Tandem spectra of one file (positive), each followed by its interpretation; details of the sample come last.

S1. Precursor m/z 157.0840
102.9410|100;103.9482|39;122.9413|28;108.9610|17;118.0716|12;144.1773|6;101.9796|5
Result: Best ion formula, uncertain: C6H14NaO3+. Another ion of the same compound would help confirm this. Much of the strong signal is not assigned to this ion. tR 3.5 min.

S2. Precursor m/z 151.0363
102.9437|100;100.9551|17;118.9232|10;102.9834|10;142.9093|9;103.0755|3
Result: Likely inorganic or metal-containing ion. This scan alone may not settle the call. tR 3.3 min.

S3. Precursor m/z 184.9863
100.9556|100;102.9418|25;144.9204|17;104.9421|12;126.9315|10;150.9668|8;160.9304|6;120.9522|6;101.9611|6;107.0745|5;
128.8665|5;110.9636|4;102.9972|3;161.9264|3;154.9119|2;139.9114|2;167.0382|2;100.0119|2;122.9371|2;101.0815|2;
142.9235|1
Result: Likely inorganic or metal-containing ion. tR 3.7 min.

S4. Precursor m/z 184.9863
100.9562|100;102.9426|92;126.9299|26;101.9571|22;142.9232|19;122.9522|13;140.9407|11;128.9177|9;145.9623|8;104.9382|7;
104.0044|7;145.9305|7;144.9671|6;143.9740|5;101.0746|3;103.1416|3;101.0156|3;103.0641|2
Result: Likely inorganic or metal-containing ion. This scan alone may not settle the call. tR 3.6 min.

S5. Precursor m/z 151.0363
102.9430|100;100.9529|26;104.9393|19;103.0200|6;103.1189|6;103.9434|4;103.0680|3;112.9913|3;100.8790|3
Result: Likely inorganic or metal-containing ion. This scan alone may not settle the call. tR 3.4 min.

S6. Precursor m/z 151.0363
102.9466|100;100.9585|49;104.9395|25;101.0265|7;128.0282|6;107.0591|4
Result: Likely inorganic or metal-containing ion. This scan alone may not settle the call. tR 3.7 min.

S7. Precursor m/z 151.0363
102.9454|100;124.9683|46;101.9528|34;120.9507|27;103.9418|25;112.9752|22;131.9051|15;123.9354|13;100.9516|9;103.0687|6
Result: Likely inorganic or metal-containing ion. This scan alone may not settle the call. tR 3.6 min.

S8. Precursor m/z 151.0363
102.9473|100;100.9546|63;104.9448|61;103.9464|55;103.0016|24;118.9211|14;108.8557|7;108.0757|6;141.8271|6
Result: Likely inorganic or metal-containing ion. This scan alone may not settle the call. tR 3.5 min.

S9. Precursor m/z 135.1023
106.0638|100;102.9420|72;121.0873|41 C5H13O3+ (loss of CH2);118.0630|35;128.9966|13;121.8758|6
Result: C6H15O3+; most likely C6H14O3 as [M+H]+. No structure assigned. tR 3.5 min.
Ranked candidates for C6H14O3 [M+H]+: Diglyme, COCCOCCOC 0.15; 2-(2-Ethoxyethoxy)ethanol, CCOCCOCCO 0.04; 1,2,6-Hexanetriol, OCCCCC(O)CO 0.04; something else 0.77

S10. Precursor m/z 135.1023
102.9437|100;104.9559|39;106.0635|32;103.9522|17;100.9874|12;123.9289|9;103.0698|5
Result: Best ion formula, uncertain: C6H15O3+. Much of the strong signal is not assigned to this ion. tR 3.7 min.

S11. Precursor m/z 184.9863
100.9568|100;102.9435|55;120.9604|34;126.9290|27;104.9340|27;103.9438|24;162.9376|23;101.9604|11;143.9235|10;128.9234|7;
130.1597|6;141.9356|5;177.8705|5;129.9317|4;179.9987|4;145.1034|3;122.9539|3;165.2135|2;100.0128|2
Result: Likely inorganic or metal-containing ion. tR 3.8 min.

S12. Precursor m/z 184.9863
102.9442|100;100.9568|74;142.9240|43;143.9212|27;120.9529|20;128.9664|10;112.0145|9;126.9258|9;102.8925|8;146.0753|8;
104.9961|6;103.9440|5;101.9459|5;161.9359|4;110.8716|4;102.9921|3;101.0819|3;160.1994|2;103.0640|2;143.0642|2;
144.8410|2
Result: Likely inorganic or metal-containing ion. tR 3.5 min.

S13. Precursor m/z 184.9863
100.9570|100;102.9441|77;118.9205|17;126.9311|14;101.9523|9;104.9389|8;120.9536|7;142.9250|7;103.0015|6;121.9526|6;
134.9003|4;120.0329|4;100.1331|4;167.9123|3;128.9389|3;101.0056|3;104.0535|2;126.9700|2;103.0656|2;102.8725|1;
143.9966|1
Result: Likely inorganic or metal-containing ion. tR 3.4 min.

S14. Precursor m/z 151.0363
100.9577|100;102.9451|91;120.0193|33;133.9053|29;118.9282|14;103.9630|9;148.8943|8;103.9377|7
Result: Likely inorganic or metal-containing ion. This scan alone may not settle the call. tR 3.4 min.

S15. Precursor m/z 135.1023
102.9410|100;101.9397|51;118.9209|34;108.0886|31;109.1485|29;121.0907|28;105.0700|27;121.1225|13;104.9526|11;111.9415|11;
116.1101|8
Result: Best ion formula, uncertain: C6H15O3+. This scan alone may not settle the call. Much of the strong signal is not assigned to this ion. tR 3.6 min.

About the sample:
Instrument: 6530 QTOF/MS
Sample: run type: blank
Project: sildenafil citrate in vitro metabolism data at human, rat, mouse, monkey, dog microsome
Tags: sildenafil, liver microsome, metabolite, metabolism
